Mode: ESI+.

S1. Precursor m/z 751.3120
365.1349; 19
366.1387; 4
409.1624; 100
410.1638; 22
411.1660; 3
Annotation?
Candidate ion formulas, none certain: C44H47O11+ (score 0.14, explains 100%). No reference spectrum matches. Eluted at 5.4 min.

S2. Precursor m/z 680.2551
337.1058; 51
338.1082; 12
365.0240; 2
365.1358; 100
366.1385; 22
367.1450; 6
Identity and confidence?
Candidate ion formulas, none certain: C32H42NO15+ (score 0.26, explains 100%). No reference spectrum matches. Eluted at 6.0 min.

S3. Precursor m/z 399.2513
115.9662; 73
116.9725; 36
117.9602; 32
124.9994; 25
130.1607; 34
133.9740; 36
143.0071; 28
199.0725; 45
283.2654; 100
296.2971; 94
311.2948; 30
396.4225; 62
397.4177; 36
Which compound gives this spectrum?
Main product ions: 199.0725 C6H16O5P+, 124.9994 C2H6O4P+. Ion formula probably C18H40O7P+. Eluted at 10.8 min.

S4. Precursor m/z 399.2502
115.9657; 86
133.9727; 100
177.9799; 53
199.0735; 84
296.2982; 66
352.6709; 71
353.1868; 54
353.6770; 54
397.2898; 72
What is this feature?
Ion formula probably C18H40O7P+. Eluted at 11.4 min.

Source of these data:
MS platform: maXis
Method: C18 RP-UPLC maXis Impact positive mode
Run type: blank
Repository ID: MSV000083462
